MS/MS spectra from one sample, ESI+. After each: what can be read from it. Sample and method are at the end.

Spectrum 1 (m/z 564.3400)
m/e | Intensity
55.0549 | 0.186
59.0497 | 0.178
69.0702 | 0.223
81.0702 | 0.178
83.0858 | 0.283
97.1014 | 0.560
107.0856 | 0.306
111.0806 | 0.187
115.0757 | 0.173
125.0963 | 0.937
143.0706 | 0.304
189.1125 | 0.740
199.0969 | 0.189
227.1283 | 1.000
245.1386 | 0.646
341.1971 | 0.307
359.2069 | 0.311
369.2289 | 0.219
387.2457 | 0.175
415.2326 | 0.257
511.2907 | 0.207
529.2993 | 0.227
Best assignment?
Best ion formula, uncertain: C27H50NO11+. It comes off at 4.5 min.
Peak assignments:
  55.0549 C4H7+
  59.0497 C3H7O+
  69.0702 C5H9+
  81.0702 C6H9+
  83.0858 C6H11+
  97.1014 C7H13+
  107.0856 C8H11+
  111.0806 C7H11O+
  115.0757 C6H11O2+
  143.0706 C7H11O3+
  189.1125 C9H17O4+
  199.0969 C10H15O4+
  227.1283 C12H19O4+
  245.1386 C12H21O5+
  341.1971 C18H29O6+
  359.2069 C18H31O7+
  369.2289 C20H33O6+ loss of C7H17NO5
  415.2326 C21H35O8+ loss of C6H15NO3
  511.2907 C27H43O9+ loss of 2 H2O + NH3
  529.2993 C27H45O10+ loss of H2O + NH3

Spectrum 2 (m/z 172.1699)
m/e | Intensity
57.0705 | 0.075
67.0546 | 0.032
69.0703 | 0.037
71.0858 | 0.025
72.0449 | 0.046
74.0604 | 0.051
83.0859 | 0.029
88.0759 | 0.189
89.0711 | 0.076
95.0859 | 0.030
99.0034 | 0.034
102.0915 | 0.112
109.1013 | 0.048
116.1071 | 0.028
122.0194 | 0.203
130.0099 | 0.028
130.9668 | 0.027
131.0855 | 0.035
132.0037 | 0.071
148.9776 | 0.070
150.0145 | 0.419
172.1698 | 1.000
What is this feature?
The ion is C10H22NO+. It comes off at 4.5 min.

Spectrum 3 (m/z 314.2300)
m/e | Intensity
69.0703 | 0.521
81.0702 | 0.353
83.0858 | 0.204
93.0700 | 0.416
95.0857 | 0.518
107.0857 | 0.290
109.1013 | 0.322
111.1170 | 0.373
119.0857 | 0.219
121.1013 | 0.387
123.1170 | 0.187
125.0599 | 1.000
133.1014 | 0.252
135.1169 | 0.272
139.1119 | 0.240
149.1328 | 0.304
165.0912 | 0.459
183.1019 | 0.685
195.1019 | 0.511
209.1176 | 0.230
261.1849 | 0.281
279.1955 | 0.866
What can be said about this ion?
Best ion formula, uncertain: C17H32NO4+. It comes off at 4.5 min.
Peak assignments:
  69.0703 C5H9+
  81.0702 C6H9+
  83.0858 C6H11+
  93.0700 C7H9+
  95.0857 C7H11+
  107.0857 C8H11+
  109.1013 C8H13+
  111.1170 C8H15+
  119.0857 C9H11+ loss of C8H21NO4
  123.1170 C9H15+ loss of C8H17NO4
  125.0599 C7H9O2+ loss of C10H23NO2
  135.1169 C10H15+ loss of C7H17NO4
  139.1119 C9H15O+ loss of C8H17NO3
  149.1328 C11H17+ loss of C6H15NO4
  165.0912 C10H13O2+ loss of C7H19NO2
  183.1019 C10H15O3+ loss of C7H17NO
  261.1849 C17H25O2+ loss of 2 H2O + NH3
  279.1955 C17H27O3+ loss of H2O + NH3

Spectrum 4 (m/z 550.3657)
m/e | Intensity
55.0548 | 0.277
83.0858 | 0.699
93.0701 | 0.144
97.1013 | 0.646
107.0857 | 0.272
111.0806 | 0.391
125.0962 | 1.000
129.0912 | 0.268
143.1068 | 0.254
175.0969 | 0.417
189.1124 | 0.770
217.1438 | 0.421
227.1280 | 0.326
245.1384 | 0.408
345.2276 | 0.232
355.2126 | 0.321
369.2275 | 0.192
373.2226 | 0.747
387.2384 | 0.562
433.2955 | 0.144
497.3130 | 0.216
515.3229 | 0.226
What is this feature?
Fragments with one fitting formula: 143.1068 C8H15O2+, 129.0912 C7H13O2+, 111.0806 C7H11O+, 107.0857 C8H11+, 97.1013 C7H13+, 93.0701 C7H9+, 83.0858 C6H11+, 55.0548 C4H7+. It comes off at 4.5 min.

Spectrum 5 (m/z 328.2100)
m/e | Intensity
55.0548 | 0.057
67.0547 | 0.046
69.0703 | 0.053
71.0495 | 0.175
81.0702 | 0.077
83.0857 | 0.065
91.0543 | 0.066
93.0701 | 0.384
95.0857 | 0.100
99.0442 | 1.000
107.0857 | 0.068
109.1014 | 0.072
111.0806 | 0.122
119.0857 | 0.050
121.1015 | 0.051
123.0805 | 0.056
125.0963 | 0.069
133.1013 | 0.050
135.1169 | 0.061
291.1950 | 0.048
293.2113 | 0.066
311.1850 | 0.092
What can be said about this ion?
Best ion formula, uncertain: C17H30NO5+. This scan alone may not settle the call. It comes off at 4.5 min.
Peak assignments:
  55.0548 C4H7+
  67.0547 C5H7+
  69.0703 C5H9+
  71.0495 C4H7O+
  81.0702 C6H9+
  83.0857 C6H11+
  91.0543 C7H7+
  93.0701 C7H9+
  95.0857 C7H11+
  99.0442 C5H7O2+
  107.0857 C8H11+
  109.1014 C8H13+
  111.0806 C7H11O+
  119.0857 C9H11+
  135.1169 C10H15+ loss of C7H15NO5
  311.1850 C17H27O5+ loss of NH3

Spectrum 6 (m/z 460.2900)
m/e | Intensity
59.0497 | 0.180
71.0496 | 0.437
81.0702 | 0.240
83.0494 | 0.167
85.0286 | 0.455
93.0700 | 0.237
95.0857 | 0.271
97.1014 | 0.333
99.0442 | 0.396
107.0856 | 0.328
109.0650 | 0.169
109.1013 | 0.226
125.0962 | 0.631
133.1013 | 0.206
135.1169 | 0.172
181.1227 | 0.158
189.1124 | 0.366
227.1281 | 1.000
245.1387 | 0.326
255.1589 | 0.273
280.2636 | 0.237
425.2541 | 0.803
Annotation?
Best ion formula, uncertain: C23H42NO8+. It comes off at 4.5 min.
Peak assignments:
  59.0497 C3H7O+
  71.0496 C4H7O+
  81.0702 C6H9+
  83.0494 C5H7O+
  85.0286 C4H5O2+
  93.0700 C7H9+
  95.0857 C7H11+
  97.1014 C7H13+
  99.0442 C5H7O2+
  107.0856 C8H11+
  109.0650 C7H9O+
  109.1013 C8H13+
  135.1169 C10H15+
  181.1227 C11H17O2+
  189.1124 C9H17O4+
  227.1281 C12H19O4+
  245.1387 C12H21O5+
  255.1589 C14H23O4+
  280.2636 C18H34NO+ loss of C5H8O7
  425.2541 C23H37O7+ loss of H2O + NH3

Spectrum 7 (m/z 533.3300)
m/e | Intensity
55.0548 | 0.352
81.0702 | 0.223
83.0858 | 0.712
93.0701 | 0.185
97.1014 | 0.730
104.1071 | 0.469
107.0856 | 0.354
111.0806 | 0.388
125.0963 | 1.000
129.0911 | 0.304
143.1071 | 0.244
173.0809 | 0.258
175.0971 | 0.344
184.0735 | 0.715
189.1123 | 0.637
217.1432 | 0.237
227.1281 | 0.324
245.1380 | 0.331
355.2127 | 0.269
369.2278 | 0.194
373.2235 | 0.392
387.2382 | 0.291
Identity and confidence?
Fragments with one fitting formula: 143.1071 C8H15O2+, 111.0806 C7H11O+, 107.0856 C8H11+, 104.1071 C5H14NO+, 97.1014 C7H13+, 93.0701 C7H9+, 83.0858 C6H11+, 81.0702 C6H9+, 55.0548 C4H7+. Often a marker: 104.1071 (choline); isomers are possible. It comes off at 4.5 min.

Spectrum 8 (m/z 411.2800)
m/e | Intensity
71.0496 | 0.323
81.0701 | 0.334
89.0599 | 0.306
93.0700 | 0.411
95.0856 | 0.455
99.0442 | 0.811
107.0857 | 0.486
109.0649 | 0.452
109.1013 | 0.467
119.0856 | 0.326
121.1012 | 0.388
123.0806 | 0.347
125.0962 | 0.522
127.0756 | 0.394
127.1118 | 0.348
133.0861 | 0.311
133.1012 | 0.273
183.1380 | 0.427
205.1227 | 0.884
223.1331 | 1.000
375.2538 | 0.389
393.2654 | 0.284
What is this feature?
Fragments with one fitting formula: 127.0756 C7H11O2+, 119.0856 C9H11+, 109.1013 C8H13+, 109.0649 C7H9O+, 107.0857 C8H11+, 99.0442 C5H7O2+, 95.0856 C7H11+, 93.0700 C7H9+, 89.0599 C4H9O2+, 81.0701 C6H9+, 71.0496 C4H7O+. Often a marker: 89.0599 (polyethylene glycol unit); isomers are possible. It comes off at 4.5 min.

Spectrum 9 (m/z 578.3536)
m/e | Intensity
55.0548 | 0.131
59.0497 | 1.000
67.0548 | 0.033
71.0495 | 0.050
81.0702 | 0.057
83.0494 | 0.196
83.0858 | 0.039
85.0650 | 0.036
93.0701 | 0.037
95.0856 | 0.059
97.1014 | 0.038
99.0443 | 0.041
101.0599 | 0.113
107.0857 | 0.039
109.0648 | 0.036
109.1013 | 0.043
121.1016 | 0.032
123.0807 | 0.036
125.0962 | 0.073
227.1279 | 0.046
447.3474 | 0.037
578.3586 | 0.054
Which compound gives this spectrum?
Best ion formula, uncertain: C28H52NO11+. It comes off at 4.5 min.
Peak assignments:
  55.0548 C4H7+
  59.0497 C3H7O+
  71.0495 C4H7O+
  81.0702 C6H9+
  83.0494 C5H7O+
  95.0856 C7H11+
  99.0443 C5H7O2+
  101.0599 C5H9O2+
  109.1013 C8H13+
  227.1279 C12H19O4+
  578.3586 C28H52NO11+ precursor

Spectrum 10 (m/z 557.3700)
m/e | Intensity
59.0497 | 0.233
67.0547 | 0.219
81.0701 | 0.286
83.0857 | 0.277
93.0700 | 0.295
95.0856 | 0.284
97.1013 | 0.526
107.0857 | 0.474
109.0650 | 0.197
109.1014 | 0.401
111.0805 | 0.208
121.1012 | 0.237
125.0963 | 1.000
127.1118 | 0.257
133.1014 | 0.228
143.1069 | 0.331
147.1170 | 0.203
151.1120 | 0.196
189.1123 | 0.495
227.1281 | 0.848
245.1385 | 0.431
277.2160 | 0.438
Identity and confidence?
Candidate ion formulas, none certain: C30H53O9+ 0.72; C31H49N4O5+ 0.15. Top candidate: [M+H]+ of C30H52O9. Assuming C30H53O9+: fragment formulas: 277.2160 C18H29O2+, 245.1385 C12H21O5+, 227.1281 C12H19O4+, 189.1123 C9H17O4+, 151.1120 C10H15O+, 147.1170 C11H15+, 143.1069 C8H15O2+, 127.1118 C8H15O+, 111.0805 C7H11O+, 109.1014 C8H13+, 109.0650 C7H9O+, 107.0857 C8H11+, 97.1013 C7H13+, 95.0856 C7H11+, 93.0700 C7H9+, 83.0857 C6H11+, 81.0701 C6H9+, 67.0547 C5H7+, 59.0497 C3H7O+. It comes off at 4.5 min.

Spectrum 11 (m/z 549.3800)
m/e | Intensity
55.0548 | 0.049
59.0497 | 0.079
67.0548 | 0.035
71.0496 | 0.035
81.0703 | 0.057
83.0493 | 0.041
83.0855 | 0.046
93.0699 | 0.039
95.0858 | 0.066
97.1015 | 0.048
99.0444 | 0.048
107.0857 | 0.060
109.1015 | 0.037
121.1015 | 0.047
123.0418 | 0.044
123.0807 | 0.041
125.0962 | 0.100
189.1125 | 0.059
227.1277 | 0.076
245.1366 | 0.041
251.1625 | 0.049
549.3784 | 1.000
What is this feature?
Best ion formula, uncertain: C32H53O7+. Another ion of the same compound would help confirm this. It comes off at 4.5 min.
Peak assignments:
  55.0548 C4H7+
  59.0497 C3H7O+
  67.0548 C5H7+
  71.0496 C4H7O+
  81.0703 C6H9+
  83.0493 C5H7O+
  83.0855 C6H11+
  93.0699 C7H9+
  95.0858 C7H11+
  97.1015 C7H13+
  99.0444 C5H7O2+
  107.0857 C8H11+
  109.1015 C8H13+
  189.1125 C9H17O4+
  227.1277 C12H19O4+
  549.3784 C32H53O7+ precursor

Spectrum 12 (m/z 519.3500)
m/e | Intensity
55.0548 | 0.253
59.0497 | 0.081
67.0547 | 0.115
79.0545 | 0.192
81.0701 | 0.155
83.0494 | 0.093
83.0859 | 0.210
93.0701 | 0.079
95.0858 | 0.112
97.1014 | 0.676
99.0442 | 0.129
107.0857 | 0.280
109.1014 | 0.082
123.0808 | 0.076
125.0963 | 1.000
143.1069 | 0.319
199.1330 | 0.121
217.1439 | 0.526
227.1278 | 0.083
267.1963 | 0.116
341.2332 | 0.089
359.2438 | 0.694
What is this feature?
Best ion formula, uncertain: C27H51O9+. It comes off at 4.5 min.
Peak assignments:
  55.0548 C4H7+
  59.0497 C3H7O+
  67.0547 C5H7+
  79.0545 C6H7+
  81.0701 C6H9+
  83.0494 C5H7O+
  83.0859 C6H11+
  93.0701 C7H9+
  95.0858 C7H11+
  97.1014 C7H13+
  99.0442 C5H7O2+
  107.0857 C8H11+
  109.1014 C8H13+
  143.1069 C8H15O2+
  199.1330 C11H19O3+
  217.1439 C11H21O4+
  227.1278 C12H19O4+
  267.1963 C16H27O3+
  341.2332 C19H33O5+ loss of C8H18O4
  359.2438 C19H35O6+ loss of C8H16O3

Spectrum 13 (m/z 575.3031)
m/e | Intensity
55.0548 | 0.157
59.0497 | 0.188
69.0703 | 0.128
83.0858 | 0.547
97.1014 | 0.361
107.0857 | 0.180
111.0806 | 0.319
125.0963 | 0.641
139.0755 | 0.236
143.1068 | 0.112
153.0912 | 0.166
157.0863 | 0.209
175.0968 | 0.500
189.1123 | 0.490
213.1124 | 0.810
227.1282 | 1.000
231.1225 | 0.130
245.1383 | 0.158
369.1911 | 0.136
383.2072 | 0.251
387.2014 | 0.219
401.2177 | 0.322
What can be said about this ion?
Best ion formula, uncertain: C28H47O12+. It comes off at 4.5 min.
Peak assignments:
  55.0548 C4H7+
  59.0497 C3H7O+
  69.0703 C5H9+
  83.0858 C6H11+
  97.1014 C7H13+
  107.0857 C8H11+
  111.0806 C7H11O+
  139.0755 C8H11O2+
  143.1068 C8H15O2+
  153.0912 C9H13O2+
  157.0863 C8H13O3+
  175.0968 C8H15O4+
  189.1123 C9H17O4+
  213.1124 C11H17O4+
  227.1282 C12H19O4+
  231.1225 C11H19O5+
  245.1383 C12H21O5+
  369.1911 C19H29O7+
  383.2072 C20H31O7+ loss of C8H16O5
  387.2014 C19H31O8+ loss of C9H16O4
  401.2177 C20H33O8+ loss of C8H14O4

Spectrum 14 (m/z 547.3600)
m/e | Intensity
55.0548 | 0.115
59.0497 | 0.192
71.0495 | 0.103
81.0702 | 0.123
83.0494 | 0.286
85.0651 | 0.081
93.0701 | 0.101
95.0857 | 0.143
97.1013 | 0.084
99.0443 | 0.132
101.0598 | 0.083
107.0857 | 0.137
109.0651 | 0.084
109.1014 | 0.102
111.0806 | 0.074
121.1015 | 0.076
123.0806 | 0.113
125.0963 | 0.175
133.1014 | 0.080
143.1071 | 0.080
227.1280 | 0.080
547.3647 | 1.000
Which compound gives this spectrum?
Fragments with one fitting formula: 143.1071 C8H15O2+, 111.0806 C7H11O+, 109.1014 C8H13+, 109.0651 C7H9O+, 107.0857 C8H11+, 101.0598 C5H9O2+, 99.0443 C5H7O2+, 97.1013 C7H13+, 95.0857 C7H11+, 93.0701 C7H9+, 85.0651 C5H9O+, 83.0494 C5H7O+, 81.0702 C6H9+, 71.0495 C4H7O+, 59.0497 C3H7O+, 55.0548 C4H7+. Candidate ion formulas, none certain: C27H51N2O9+ 0.25. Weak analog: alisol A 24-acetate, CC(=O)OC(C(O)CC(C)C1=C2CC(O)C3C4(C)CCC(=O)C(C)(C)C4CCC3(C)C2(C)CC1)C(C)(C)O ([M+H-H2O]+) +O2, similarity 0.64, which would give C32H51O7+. It comes off at 4.5 min.

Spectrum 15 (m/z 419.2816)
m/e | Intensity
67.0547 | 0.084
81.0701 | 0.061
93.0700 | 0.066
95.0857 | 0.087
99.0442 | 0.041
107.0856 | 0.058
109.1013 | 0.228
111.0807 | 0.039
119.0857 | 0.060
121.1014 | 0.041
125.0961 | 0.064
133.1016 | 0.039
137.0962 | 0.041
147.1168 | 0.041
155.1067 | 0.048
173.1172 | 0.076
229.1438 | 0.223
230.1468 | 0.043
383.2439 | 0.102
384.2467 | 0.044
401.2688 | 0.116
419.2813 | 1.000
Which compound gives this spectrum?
Best ion formula, uncertain: C25H39O5+. This scan alone may not settle the call. It comes off at 4.5 min.
Peak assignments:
  67.0547 C5H7+
  81.0701 C6H9+
  93.0700 C7H9+
  95.0857 C7H11+
  99.0442 C5H7O2+
  107.0856 C8H11+
  109.1013 C8H13+
  111.0807 C7H11O+
  119.0857 C9H11+
  137.0962 C9H13O+
  147.1168 C11H15+
  155.1067 C9H15O2+
  173.1172 C9H17O3+
  229.1438 C12H21O4+ loss of C13H18O
  401.2688 C25H37O4+ loss of H2O
  419.2813 C25H39O5+ precursor

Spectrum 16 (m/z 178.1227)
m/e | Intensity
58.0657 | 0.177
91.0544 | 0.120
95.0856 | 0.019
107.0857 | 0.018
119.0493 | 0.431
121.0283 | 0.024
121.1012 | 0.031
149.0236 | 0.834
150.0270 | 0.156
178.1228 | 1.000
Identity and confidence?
Ion C11H16NO+, likely [M]+ of C11H16NO; structure open. It comes off at 4.5 min.

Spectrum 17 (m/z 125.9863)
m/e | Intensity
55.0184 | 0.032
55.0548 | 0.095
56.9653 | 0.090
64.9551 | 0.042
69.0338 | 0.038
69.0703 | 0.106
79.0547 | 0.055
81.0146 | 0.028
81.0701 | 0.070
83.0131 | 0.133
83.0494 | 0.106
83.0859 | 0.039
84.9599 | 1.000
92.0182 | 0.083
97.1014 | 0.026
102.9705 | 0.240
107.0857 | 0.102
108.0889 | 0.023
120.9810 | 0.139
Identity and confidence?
Likely calcium adduct ion: CaC3H4NO2+. It comes off at 4.5 min.

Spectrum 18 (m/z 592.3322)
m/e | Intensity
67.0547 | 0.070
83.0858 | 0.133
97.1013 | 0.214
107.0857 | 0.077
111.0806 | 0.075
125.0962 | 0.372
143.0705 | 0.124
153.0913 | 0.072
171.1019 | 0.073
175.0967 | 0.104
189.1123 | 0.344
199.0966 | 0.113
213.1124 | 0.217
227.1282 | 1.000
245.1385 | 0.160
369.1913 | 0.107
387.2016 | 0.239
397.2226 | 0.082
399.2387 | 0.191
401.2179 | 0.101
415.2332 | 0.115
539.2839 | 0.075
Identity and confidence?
Best ion formula, uncertain: C28H50NO12+. It comes off at 4.6 min.
Peak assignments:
  67.0547 C5H7+
  83.0858 C6H11+
  97.1013 C7H13+
  107.0857 C8H11+
  111.0806 C7H11O+
  143.0705 C7H11O3+
  153.0913 C9H13O2+
  171.1019 C9H15O3+
  175.0967 C8H15O4+
  189.1123 C9H17O4+
  199.0966 C10H15O4+
  213.1124 C11H17O4+
  227.1282 C12H19O4+
  245.1385 C12H21O5+
  369.1913 C19H29O7+
  387.2016 C19H31O8+
  397.2226 C21H33O7+ loss of C7H17NO5
  399.2387 C21H35O7+ loss of C7H15NO5
  401.2179 C20H33O8+ loss of C8H17NO4
  415.2332 C21H35O8+ loss of C7H15NO4
  539.2839 C28H43O10+ loss of 2 H2O + NH3

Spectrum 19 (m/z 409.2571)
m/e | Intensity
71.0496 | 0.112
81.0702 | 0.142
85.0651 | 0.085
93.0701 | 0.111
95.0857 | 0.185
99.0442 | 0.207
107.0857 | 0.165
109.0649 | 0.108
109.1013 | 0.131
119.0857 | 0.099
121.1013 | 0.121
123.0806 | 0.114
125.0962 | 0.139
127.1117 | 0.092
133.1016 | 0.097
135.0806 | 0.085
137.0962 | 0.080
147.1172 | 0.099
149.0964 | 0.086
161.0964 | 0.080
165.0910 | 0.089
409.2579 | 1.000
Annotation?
Best ion formula, uncertain: C21H38NaO6+. Another ion of the same compound would help confirm this. It comes off at 4.6 min.
Peak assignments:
  71.0496 C4H7O+
  81.0702 C6H9+
  85.0651 C5H9O+
  93.0701 C7H9+
  95.0857 C7H11+
  99.0442 C5H7O2+
  107.0857 C8H11+
  109.0649 C7H9O+
  109.1013 C8H13+
  119.0857 C9H11+
  127.1117 C8H15O+
  135.0806 C9H11O+
  137.0962 C9H13O+
  147.1172 C11H15+
  149.0964 C10H13O+
  161.0964 C11H13O+
  165.0910 C10H13O2+
  409.2579 C21H38NaO6+ precursor

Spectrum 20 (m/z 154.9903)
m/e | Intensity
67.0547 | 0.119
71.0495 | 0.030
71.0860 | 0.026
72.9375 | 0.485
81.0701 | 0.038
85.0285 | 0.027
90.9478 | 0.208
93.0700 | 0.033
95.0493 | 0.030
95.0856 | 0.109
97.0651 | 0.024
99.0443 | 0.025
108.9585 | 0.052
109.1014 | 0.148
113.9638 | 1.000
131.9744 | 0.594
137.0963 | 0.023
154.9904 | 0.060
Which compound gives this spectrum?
Likely inorganic or metal-containing ion. It comes off at 4.6 min.

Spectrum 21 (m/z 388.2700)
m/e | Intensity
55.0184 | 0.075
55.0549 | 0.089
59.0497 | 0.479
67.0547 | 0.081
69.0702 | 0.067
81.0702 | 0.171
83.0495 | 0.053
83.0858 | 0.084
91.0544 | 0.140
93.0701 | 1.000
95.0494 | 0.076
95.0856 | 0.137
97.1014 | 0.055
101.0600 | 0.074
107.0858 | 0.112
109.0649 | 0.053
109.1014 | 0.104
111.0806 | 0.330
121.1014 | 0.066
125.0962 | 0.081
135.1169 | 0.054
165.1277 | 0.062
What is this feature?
Ion C20H38NO6+, likely [M+NH4]+ of C20H34O6; structure open. It comes off at 4.6 min.
Peak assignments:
  55.0184 C3H3O+
  55.0549 C4H7+
  59.0497 C3H7O+
  67.0547 C5H7+
  69.0702 C5H9+
  81.0702 C6H9+
  83.0495 C5H7O+
  83.0858 C6H11+
  91.0544 C7H7+
  93.0701 C7H9+
  95.0494 C6H7O+
  95.0856 C7H11+
  97.1014 C7H13+
  101.0600 C5H9O2+
  107.0858 C8H11+
  109.0649 C7H9O+
  109.1014 C8H13+
  111.0806 C7H11O+
  135.1169 C10H15+
  165.1277 C11H17O+

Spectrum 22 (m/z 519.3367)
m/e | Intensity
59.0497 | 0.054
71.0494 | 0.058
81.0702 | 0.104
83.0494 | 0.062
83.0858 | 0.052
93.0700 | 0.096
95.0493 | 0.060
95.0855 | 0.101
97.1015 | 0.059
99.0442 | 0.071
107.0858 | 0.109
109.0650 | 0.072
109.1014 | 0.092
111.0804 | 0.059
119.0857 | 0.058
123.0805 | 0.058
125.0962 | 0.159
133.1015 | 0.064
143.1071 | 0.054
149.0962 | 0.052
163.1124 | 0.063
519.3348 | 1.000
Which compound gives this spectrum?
Fragments with one fitting formula: 163.1124 C11H15O+, 143.1071 C8H15O2+, 119.0857 C9H11+, 109.1014 C8H13+, 109.0650 C7H9O+, 107.0858 C8H11+, 99.0442 C5H7O2+, 97.1015 C7H13+, 95.0855 C7H11+, 95.0493 C6H7O+, 93.0700 C7H9+, 83.0858 C6H11+, 83.0494 C5H7O+, 81.0702 C6H9+, 71.0494 C4H7O+, 59.0497 C3H7O+. It comes off at 4.6 min.

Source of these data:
Sample origin: Homo sapiens
Acquired on: Q Exactive
Study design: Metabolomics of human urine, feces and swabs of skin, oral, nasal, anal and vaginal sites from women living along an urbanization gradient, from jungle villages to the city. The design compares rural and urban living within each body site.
Run details: clinical group: healthy; method: C18 positive ESI, Q Exactive; material: vagina; extract: ethanol-water (9:1)
Data set: Amerindians UrbanizationGradient
MassIVE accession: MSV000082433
